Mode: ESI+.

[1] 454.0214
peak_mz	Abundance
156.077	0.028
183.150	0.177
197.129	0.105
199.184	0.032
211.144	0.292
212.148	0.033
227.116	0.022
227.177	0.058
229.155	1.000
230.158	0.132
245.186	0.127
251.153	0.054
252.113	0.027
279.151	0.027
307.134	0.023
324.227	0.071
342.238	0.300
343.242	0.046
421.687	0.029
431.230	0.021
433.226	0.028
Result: Formula candidates: C16H22BrKN3O3S+, score 0.31. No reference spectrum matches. RT 341 s.

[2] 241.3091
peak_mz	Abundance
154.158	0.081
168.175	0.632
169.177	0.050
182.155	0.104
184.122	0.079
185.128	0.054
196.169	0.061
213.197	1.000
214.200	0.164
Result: Formula: undetermined. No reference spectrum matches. RT 402 s.

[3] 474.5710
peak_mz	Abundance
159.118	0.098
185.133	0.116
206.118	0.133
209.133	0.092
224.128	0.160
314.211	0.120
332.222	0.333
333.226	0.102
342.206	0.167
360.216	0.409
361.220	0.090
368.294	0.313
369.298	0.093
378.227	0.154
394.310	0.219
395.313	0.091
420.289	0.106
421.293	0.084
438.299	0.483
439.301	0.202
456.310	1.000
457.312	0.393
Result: Formula: undetermined. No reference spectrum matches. RT 648 s.

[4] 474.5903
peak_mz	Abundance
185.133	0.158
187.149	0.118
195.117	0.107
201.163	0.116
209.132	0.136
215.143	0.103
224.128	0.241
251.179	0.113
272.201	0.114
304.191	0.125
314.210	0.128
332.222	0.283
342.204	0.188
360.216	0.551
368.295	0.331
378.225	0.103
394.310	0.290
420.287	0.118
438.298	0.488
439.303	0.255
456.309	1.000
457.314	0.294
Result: Formula: undetermined. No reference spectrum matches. RT 651 s.

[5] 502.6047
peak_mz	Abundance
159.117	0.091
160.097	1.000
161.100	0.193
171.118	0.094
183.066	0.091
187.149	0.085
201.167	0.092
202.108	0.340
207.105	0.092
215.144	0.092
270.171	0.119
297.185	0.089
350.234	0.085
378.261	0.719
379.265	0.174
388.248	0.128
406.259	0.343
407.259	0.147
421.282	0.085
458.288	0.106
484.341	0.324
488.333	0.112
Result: Low-mass fragments fit 171.118 C13H15+, 159.117 C12H15+. Formula: undetermined. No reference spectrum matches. RT 659 s.

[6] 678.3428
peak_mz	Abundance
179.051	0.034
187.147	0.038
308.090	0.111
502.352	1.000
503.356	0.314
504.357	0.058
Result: Formula candidates: C28H57NO15P+, score 0.11. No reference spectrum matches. RT 663 s.

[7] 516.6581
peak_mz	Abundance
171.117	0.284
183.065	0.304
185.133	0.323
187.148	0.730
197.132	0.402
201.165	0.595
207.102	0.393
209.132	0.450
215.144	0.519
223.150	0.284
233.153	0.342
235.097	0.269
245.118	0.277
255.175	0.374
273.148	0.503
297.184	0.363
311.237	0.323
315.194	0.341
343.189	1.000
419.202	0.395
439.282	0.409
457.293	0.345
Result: Low-mass fragments fit 171.117 C13H15+. Formula: undetermined. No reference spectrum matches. RT 679 s.

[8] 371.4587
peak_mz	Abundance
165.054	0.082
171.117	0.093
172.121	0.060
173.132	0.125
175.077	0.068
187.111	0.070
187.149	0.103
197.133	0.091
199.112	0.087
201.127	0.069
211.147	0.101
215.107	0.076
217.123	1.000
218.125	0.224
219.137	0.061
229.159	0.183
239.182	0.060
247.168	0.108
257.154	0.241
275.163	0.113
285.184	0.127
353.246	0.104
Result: Low-mass fragments fit 171.117 C13H15+. Formula: undetermined. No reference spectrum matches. RT 934 s.

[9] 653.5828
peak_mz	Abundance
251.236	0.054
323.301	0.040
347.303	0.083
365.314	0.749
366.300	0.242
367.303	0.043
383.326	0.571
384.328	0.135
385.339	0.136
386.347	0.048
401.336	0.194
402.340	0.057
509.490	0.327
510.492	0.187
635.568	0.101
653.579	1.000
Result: Formula candidates: C39H77N2O5+, score 0.33. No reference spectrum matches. RT 1091 s.

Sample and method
Species: Sorangium cellulosum
Instrument: maXis 4G
Preparation in this study: Culture extracts (pools of three biological replicates) and medium blank extracts; LC-MS on maXis 4G qTOF, auto-MS2 versus SPL-MS2 acquisition.
Study design: Method development for SPL-MS2, a data acquisition approach for LC-MS2 of myxobacterial extracts, compared with standard auto-MS2. Two Sorangium cellulosum strains were grown in several media, and extracts pooled from three biological replicates were measured in technical triplicate, together with medium blanks.
Medium: H medium
Method: SPL-MS2
Strain: So ceGT47
Extract: culture extract
Project: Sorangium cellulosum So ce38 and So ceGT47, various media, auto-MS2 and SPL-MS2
